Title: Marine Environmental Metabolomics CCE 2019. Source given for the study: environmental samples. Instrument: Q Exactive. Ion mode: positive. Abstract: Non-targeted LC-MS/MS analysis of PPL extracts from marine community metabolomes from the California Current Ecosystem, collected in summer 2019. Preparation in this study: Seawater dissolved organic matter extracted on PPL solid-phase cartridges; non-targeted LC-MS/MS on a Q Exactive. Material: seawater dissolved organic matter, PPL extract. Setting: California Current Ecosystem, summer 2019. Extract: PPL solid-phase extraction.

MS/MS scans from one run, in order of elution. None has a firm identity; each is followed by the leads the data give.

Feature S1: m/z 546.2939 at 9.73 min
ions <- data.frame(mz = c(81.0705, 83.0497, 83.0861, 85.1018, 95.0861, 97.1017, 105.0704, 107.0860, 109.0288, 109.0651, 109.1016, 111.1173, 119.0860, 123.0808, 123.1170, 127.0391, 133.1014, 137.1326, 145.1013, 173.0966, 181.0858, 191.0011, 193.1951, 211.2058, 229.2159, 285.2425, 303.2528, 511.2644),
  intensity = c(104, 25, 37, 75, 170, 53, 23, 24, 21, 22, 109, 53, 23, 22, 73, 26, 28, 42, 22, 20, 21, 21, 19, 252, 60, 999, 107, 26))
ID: Tentatively the lipid SQMG 14:0 (C23H44O11S, [M+NH4]+). Confidence 0.65.
Peaks: 81.0705 C6H9+; 85.1018 C6H13+; 95.0861 C7H11+; 97.1017 C7H13+; 109.1016 C8H13+; 111.1173 C8H15+; 123.1170 C9H15+; 137.1326 C10H17+; 211.2058 C14H27O+; 285.2425 C17H33O3+

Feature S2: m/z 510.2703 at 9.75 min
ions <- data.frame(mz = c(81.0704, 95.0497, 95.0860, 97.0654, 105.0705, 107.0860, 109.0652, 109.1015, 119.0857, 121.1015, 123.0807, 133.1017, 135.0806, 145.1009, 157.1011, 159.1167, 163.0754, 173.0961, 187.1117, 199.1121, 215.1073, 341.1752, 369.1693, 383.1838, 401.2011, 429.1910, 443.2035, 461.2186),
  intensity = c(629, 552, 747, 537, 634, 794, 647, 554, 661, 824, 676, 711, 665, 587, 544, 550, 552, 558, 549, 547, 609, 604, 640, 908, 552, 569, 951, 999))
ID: C26H40NO9+; most likely C26H36O9 as [M+NH4]+. No structure assigned. A better scan would help confirm this. Confidence 0.92.
Peaks: 81.0704 C6H9+; 95.0497 C6H7O+; 95.0860 C7H11+; 97.0654 C6H9O+; 105.0705 C8H9+; 107.0860 C8H11+; 109.0652 C7H9O+; 109.1015 C8H13+; 119.0857 C9H11+; 121.1015 C9H13+; 123.0807 C8H11O+; 133.1017 C10H13+; 135.0806 C9H11O+; 145.1009 C11H13+; 157.1011 C12H13+; 159.1167 C12H15+; 163.0754 C10H11O2+; 173.0961 C12H13O+; 187.1117 C13H15O+; 199.1121 C14H15O+; 215.1073 C14H15O2+; 429.1910 C24H29O7+; 461.2186 C25H33O8+

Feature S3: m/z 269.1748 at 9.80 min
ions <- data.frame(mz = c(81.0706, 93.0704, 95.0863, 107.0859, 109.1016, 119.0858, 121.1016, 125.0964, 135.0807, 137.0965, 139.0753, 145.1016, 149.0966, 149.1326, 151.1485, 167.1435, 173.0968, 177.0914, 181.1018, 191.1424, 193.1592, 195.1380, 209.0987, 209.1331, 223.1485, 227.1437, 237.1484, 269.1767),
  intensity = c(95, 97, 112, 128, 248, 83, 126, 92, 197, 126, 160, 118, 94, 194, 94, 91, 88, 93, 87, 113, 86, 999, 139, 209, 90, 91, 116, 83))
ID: C15H25O4+; most likely C15H24O4 as [M+H]+. No structure assigned. Confidence 0.87.
Peaks: 81.0706 C6H9+; 93.0704 C7H9+; 95.0863 C7H11+; 107.0859 C8H11+; 109.1016 C8H13+; 119.0858 C9H11+; 121.1016 C9H13+; 125.0964 C8H13O+; 135.0807 C9H11O+; 137.0965 C9H13O+; 139.0753 C8H11O2+; 145.1016 C11H13+; 149.0966 C10H13O+; 149.1326 C11H17+; 151.1485 C11H19+; 167.1435 C11H19O+; 173.0968 C12H13O+; 181.1018 C14H13+; 193.1592 C13H21O+; 195.1380 C12H19O2+; 269.1767 precursor

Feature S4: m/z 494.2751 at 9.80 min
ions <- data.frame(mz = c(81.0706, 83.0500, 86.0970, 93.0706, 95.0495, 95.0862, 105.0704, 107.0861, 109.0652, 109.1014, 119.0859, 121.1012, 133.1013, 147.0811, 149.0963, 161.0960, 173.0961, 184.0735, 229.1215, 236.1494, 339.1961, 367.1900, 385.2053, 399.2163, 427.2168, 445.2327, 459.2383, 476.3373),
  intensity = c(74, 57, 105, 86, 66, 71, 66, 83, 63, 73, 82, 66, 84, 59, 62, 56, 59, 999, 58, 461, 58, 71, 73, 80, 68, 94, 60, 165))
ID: By mass alone: 133.1013 C10H13+, 121.1012 C9H13+, 119.0859 C9H11+, 109.1014 C8H13+, 109.0652 C7H9O+, 107.0861 C8H11+, 105.0704 C8H9+, 95.0862 C7H11+, 95.0495 C6H7O+, 93.0706 C7H9+, 86.0970 C5H12N+, 83.0500 C5H7O+, 81.0706 C6H9+.

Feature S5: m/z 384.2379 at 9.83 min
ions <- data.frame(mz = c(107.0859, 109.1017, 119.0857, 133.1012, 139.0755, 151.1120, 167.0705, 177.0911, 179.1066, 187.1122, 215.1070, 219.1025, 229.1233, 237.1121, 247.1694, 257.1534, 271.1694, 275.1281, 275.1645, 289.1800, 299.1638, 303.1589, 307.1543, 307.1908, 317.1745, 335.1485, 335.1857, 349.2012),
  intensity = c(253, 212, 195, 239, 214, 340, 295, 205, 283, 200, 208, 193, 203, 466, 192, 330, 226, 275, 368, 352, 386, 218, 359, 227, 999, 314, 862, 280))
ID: C20H34NO6+; most likely C20H30O6 as [M+NH4]+. No structure assigned. Confidence 0.99.
Peaks: 107.0859 C8H11+; 109.1017 C8H13+; 119.0857 C9H11+; 133.1012 C10H13+; 139.0755 C8H11O2+; 151.1120 C10H15O+; 167.0705 C9H11O3+; 177.0911 C11H13O2+; 179.1066 C11H15O2+; 187.1122 C13H15O+; 237.1121 C13H17O4+; 247.1694 C16H23O2+; 271.1694 C18H23O2+; 275.1645 C17H23O3+; 289.1800 C18H25O3+; 307.1543 C17H23O5+; 307.1908 C18H27O4+; 335.1857 C19H27O5+; 349.2012 C20H29O5+

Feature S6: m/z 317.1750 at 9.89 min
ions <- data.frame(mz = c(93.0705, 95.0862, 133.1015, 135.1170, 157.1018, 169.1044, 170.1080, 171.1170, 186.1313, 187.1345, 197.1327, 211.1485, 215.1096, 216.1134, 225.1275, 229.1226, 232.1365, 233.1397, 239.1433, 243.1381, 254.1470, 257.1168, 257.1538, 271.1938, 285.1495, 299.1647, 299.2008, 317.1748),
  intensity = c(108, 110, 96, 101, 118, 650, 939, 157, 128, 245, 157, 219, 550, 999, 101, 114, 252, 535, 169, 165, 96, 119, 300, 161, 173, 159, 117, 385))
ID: Best ion formula, uncertain: C19H25O4+.

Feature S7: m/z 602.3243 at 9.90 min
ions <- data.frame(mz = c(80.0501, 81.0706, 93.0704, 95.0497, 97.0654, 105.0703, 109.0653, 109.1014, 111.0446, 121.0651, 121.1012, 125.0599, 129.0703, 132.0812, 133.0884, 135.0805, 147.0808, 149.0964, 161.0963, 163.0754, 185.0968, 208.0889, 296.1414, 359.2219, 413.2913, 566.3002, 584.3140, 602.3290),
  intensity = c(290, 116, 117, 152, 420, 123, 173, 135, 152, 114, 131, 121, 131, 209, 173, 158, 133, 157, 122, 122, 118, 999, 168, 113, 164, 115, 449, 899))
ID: Ranked ion formulas (unconfirmed): C33H49NO7P+ (score 0.81, explains 100%); C35H44N3O6+ (score 0.11, explains 100%). Under C33H49NO7P+: main product ions: 584.3140 C33H47NO6P+, 296.1414 C15H23NO3P+, 185.0968 C13H13O+, 163.0754 C10H11O2+, 161.0963 C11H13O+, 149.0964 C10H13O+, 147.0808 C10H11O+, 135.0805 C9H11O+, 132.0812 C9H10N+, 129.0703 C10H9+, 125.0599 C7H9O2+, 121.1012 C9H13+, 121.0651 C8H9O+, 111.0446 C6H7O2+, 109.1014 C8H13+, 109.0653 C7H9O+, 105.0703 C8H9+, 97.0654 C6H9O+, 95.0497 C6H7O+, 93.0704 C7H9+, 81.0706 C6H9+, 80.0501 C5H6N+.

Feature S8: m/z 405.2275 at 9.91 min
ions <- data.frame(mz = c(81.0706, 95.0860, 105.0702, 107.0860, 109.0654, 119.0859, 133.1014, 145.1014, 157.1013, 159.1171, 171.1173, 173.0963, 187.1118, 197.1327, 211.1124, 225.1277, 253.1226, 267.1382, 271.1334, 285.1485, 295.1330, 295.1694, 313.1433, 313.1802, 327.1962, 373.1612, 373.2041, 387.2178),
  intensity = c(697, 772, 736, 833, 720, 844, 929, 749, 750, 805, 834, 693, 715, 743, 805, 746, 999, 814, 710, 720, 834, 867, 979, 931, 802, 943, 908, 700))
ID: Composition C23H33O6+; not identified further. Confidence 0.96.
Peaks: 81.0706 C6H9+; 95.0860 C7H11+; 105.0702 C8H9+; 107.0860 C8H11+; 109.0654 C7H9O+; 119.0859 C9H11+; 133.1014 C10H13+; 145.1014 C11H13+; 157.1013 C12H13+; 159.1171 C12H15+; 171.1173 C13H15+; 173.0963 C12H13O+; 187.1118 C13H15O+; 197.1327 C15H17+; 211.1124 C15H15O+; 225.1277 C16H17O+; 271.1334 C17H19O3+; 285.1485 C18H21O3+; 295.1694 C20H23O2+; 313.1802 C20H25O3+; 327.1962 C21H27O3+; 387.2178 C23H31O5+
